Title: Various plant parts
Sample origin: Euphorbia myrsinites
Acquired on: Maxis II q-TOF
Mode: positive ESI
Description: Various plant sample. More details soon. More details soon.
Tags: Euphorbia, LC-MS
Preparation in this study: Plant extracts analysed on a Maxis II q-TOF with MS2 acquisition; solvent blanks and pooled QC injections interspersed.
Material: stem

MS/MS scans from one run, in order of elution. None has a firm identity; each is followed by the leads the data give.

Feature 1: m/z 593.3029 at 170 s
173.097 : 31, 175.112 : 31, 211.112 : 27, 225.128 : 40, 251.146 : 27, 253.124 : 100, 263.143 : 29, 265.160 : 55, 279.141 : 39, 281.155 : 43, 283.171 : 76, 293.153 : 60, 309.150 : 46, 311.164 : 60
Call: Formula candidates: C24H49O16+ (100% of fragment height).

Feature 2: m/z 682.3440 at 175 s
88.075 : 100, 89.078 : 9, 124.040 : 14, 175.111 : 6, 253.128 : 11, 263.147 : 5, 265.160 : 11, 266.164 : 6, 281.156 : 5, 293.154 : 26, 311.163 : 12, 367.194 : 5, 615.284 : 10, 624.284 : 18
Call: Small ions: 88.075 C4H10NO+. Formula candidates: C34H52NO13+ (95% of fragment height).

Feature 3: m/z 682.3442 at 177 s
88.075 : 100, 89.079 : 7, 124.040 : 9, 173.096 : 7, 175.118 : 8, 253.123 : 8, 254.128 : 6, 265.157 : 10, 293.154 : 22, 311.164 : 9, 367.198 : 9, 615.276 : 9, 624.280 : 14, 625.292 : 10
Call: Small ions: 88.075 C4H10NO+. Formula candidates: C34H52NO13+ (96% of fragment height).

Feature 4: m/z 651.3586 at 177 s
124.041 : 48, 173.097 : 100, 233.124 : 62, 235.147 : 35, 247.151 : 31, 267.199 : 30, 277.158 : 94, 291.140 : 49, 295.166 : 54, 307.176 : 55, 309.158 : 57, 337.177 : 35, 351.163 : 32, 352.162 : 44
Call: No confident match or formula.

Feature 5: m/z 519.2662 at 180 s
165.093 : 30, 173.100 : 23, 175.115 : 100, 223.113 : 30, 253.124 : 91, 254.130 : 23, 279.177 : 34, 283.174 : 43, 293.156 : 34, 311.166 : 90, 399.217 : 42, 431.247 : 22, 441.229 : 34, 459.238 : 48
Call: Likely formula C28H38O9 ([M+H]+, ion C28H39O9+).
Annotated peaks: m/z 223.113 C16H15O+; m/z 253.124 C17H17O2+; m/z 279.177 C13H27O6+; m/z 283.174 C12H27O7+; m/z 399.217 C24H31O5+ (C4H8O4 lost); m/z 431.247 C25H35O6+ (C3H4O3 lost); m/z 441.229 C26H33O6+ (C2H6O3 lost); m/z 459.238 C26H35O7+ (C2H4O2 lost)

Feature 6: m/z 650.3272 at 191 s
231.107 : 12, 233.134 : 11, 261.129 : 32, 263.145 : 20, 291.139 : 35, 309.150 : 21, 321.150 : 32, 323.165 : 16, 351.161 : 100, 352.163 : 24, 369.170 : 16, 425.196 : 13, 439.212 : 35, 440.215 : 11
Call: Formula candidates: C30H53NO12P+ (100% of fragment height).

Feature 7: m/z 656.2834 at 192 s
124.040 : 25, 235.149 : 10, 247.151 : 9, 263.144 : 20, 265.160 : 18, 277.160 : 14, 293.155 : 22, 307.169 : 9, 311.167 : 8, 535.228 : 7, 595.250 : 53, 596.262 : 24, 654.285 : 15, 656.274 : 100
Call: Precursor loses C2H4O2 to 596.262. Formula candidates: C38H42NO9+ (91% of fragment height).

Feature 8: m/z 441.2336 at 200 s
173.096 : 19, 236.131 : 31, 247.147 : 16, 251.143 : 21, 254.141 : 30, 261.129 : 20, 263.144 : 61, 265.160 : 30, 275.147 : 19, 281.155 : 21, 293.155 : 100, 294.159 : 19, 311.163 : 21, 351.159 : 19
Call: No annotation.

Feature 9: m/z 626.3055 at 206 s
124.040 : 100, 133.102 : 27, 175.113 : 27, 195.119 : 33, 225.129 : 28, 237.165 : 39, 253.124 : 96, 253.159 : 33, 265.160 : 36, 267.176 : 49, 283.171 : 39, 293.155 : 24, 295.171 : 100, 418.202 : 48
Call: Formula candidates: C31H49NO10P+ (100% of fragment height).

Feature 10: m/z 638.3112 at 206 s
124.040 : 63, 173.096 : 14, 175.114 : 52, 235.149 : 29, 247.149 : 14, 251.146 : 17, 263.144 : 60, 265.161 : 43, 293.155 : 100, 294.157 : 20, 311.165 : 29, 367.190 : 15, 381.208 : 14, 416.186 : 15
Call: Tentative composition C32H48NO12+. This scan alone may not settle the call.
Annotated peaks: m/z 173.096 C12H13O+; m/z 235.149 C18H19+; m/z 247.149 C19H19+; m/z 251.146 C11H23O6+; m/z 263.144 C19H19O+; m/z 265.161 C19H21O+; m/z 293.155 C20H21O2+; m/z 311.165 C20H23O3+; m/z 367.190 C23H27O4+

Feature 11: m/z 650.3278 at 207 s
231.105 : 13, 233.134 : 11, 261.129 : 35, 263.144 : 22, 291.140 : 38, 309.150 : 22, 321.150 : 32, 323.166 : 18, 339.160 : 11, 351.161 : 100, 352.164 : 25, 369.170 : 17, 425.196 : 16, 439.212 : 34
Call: Formula candidates: C30H53NO12P+ (100% of fragment height).

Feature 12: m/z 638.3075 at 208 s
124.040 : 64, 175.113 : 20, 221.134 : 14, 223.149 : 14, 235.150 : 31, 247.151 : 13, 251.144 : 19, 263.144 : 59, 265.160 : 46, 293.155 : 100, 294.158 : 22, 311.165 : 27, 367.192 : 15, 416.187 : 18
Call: Formula candidates: C32H49NO10P+ (100% of fragment height).

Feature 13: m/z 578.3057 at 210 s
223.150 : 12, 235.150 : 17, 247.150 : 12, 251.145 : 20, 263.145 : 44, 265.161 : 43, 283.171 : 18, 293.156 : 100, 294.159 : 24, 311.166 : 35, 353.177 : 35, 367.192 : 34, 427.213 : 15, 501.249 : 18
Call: Formula candidates: C27H49NO10P+ (100% of fragment height).

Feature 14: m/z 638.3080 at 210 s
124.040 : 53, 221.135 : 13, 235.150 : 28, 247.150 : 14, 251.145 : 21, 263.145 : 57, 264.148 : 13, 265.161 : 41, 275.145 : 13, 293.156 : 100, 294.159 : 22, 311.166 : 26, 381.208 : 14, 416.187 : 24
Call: Formula candidates: C32H49NO10P+ (100% of fragment height).

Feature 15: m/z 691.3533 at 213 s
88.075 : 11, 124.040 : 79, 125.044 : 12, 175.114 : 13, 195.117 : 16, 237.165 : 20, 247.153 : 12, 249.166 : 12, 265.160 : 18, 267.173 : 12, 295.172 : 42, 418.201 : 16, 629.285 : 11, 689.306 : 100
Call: Small ions: 88.075 C4H10NO+.
